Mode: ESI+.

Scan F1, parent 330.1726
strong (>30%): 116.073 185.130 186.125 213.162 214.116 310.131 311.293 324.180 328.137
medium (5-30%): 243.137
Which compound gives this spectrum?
No confident match or formula. RT 103 s.

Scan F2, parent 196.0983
strong (>30%): 150.055 [C8H8NO2+ (C2H6O lost)]
medium (5-30%): 94.065 [C6H8N+] 114.112 120.082 [C8H10N+ (C2H4O3 lost)] 150.968 169.078 173.989 177.119 186.130 193.139
What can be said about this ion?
Best ion formula, uncertain: C10H14NO3+. Confidence 0.65. RT 106 s.

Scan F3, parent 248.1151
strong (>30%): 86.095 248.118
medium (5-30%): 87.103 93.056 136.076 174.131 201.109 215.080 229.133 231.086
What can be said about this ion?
Low-mass fragments fit 86.095 C5H12N+. Commonly read as 86.095 (leucine or isoleucine immonium), though other structures fit. RT 115 s.

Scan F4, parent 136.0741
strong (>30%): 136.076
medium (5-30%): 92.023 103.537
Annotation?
Best ion formula, uncertain: C8H10NO+. May be an in-source fragment. RT 116 s.

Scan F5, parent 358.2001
strong (>30%): 116.069 [C5H10NO2+] 227.175 [C12H23N2O2+] 243.136 [C11H19N2O4+] 244.128 [C10H18N3O4+] 358.198 [C16H28N3O6+ (precursor)]
medium (5-30%): 86.095 [C5H12N+] 270.120 325.181 340.183 [C16H26N3O5+ (H2O lost)] 356.206
Which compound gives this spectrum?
C16H28N3O6+; most likely C16H27N3O6 as [M+H]+. No structure assigned. This scan alone may not settle the call. Confidence 0.88. RT 120 s.

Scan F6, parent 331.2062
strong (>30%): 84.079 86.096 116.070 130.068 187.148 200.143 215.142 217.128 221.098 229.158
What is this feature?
Best ion formula, uncertain: C15H28N3O5+. What was isolated is the M+1 isotope of that ion. Confidence 0.60. RT 124 s.

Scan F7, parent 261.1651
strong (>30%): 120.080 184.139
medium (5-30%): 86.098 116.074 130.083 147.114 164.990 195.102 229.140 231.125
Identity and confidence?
Losses from the precursor: CH4O to 229.140. RT 137 s.

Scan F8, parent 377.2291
strong (>30%): 86.096 [C5H12N+] 164.108 [C10H14NO+] 166.124 [C10H16NO+] 182.120 200.130 [C10H18NO3+] 279.138 341.209 [C17H29N2O5+ (2 H2O lost)] 359.218 [C17H31N2O6+ (H2O lost)] 377.230 [C17H33N2O7+ (precursor)]
medium (5-30%): 262.124
Annotation?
C17H33N2O7+; most likely C17H32N2O7 as [M+H]+. No structure assigned. This scan alone may not settle the call. Confidence 0.71. RT 139 s.

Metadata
Species: Mus musculus
MS platform: maXis
Antibiotics: none
Extract: ethanol-water (9:1)
Time: 6 months
Method: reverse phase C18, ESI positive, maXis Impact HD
Material: feces
Treatment: high-fat diet
Health: NASH, obese, no b or t cells
Strain: C57Bl/6
Dataset: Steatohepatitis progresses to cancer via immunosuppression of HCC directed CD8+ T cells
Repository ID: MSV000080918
